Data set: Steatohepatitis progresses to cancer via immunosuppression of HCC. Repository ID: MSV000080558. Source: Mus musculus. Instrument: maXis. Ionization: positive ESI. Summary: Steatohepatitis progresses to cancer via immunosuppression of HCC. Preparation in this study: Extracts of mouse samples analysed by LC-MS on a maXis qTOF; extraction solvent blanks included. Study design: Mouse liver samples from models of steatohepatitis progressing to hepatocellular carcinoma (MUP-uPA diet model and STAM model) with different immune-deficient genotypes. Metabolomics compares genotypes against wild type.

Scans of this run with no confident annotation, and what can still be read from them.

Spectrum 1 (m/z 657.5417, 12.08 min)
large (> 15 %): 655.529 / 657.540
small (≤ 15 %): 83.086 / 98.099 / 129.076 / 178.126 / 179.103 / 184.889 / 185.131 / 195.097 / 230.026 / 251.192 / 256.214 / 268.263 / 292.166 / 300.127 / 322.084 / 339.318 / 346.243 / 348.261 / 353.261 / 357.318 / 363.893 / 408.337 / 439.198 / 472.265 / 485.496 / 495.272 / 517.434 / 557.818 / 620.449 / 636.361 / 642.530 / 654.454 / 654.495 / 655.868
Ion formula probably C40H74NaO5+. A better scan would help confirm this.

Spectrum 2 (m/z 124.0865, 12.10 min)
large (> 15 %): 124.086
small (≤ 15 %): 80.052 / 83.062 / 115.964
Ion formula C6H10N3+; adduct and structure open. A better scan would help confirm this.

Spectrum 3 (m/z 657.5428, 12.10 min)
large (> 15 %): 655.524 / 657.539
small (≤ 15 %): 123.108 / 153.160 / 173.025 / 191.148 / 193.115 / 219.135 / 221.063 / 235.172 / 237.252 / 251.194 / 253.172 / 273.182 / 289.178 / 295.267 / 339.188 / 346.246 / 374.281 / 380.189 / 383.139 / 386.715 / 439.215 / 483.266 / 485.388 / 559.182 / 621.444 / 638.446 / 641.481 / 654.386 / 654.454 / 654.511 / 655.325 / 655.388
Ion formula probably C40H74NaO5+. A better scan would help confirm this.

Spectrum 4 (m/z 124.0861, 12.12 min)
large (> 15 %): 124.087 [precursor]
small (≤ 15 %): 79.042 / 83.059 [C4H7N2+] / 116.970
Ion formula probably C6H10N3+. (p = 0.67)

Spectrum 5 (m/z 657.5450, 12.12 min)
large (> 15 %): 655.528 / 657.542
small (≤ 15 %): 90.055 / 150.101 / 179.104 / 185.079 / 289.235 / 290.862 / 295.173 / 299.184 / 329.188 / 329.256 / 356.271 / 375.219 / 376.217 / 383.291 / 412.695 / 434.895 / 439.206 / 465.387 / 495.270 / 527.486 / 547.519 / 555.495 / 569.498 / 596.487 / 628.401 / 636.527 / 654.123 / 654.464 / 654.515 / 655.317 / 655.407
Ion formula probably C40H74NaO5+. A better scan would help confirm this.

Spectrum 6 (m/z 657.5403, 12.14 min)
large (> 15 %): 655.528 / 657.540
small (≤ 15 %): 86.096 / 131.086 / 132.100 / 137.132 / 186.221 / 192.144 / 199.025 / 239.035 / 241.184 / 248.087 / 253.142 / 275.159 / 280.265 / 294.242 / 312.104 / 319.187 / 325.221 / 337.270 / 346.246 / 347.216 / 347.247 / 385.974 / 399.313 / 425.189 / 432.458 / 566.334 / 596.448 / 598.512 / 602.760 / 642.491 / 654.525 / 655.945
Ion formula probably C40H74NaO5+. A better scan would help confirm this.

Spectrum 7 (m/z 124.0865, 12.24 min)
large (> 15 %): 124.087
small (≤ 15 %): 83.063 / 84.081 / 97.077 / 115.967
Ion formula probably C6H10N3+.

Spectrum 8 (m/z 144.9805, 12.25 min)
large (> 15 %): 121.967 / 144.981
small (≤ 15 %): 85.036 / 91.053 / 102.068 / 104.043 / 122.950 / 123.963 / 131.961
Ion formula probably C2H7ClO3P+. A better scan would help confirm this. Some main peaks are unassigned, so the spectrum may be mixed.

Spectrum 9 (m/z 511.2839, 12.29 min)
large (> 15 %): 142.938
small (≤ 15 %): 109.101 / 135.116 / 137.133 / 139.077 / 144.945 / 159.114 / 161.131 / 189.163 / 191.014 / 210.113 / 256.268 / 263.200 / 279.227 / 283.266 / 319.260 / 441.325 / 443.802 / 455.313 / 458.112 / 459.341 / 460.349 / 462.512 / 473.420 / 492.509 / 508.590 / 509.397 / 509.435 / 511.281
Small ions: 137.133 C10H17+, 109.101 C8H13+. No formula scored well. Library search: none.

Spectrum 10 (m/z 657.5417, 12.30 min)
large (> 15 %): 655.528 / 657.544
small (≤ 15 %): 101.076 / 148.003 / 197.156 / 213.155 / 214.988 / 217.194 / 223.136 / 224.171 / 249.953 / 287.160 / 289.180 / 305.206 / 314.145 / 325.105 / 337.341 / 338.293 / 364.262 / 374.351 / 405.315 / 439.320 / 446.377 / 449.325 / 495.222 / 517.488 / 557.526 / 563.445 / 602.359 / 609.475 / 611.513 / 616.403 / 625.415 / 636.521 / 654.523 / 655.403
Ion formula probably C40H74NaO5+. A better scan would help confirm this.

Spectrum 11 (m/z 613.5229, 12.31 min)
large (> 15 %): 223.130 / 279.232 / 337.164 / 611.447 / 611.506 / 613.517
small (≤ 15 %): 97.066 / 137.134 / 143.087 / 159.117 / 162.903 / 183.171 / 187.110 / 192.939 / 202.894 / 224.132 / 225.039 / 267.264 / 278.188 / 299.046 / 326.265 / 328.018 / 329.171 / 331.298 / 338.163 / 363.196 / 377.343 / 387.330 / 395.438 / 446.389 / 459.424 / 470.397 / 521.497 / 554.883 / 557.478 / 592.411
Small ions: 159.117 C12H15+, 137.134 C10H17+. No formula scored well. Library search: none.

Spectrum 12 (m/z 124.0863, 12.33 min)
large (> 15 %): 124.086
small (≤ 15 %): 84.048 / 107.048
Ion formula probably C6H10N3+. Possibly formed in the source.

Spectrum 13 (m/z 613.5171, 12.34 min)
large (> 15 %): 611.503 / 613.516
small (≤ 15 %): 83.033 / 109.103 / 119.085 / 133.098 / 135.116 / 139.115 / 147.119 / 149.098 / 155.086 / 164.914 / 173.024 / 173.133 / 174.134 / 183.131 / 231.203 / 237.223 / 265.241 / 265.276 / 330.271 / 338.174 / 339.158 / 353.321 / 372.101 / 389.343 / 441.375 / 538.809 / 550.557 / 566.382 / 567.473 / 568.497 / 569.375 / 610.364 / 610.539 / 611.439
Ion formula probably C40H69O4+.

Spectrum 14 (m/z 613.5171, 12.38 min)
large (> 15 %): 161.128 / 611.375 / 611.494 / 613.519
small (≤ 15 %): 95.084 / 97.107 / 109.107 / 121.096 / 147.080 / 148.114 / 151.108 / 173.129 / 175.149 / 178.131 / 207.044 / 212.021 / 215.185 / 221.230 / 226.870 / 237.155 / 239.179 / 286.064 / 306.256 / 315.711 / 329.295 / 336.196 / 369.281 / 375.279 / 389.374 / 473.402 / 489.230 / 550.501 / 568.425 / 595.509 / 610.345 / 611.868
Precursor loses H2O to 595.509. Small ions: 121.096 C4H13N2O2+. No formula scored well. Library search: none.

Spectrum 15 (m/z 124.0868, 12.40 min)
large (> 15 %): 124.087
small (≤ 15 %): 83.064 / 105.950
Ion formula C6H10N3+; adduct and structure open. A better scan would help confirm this.

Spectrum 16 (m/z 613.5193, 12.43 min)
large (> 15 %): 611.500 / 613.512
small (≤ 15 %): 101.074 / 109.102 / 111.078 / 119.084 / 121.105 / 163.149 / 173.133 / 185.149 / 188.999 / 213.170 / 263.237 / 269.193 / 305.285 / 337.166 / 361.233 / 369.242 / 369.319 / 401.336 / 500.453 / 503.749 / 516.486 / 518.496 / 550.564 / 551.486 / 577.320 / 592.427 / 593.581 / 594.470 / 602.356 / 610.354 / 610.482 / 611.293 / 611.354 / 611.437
Ion formula probably C40H69O4+.
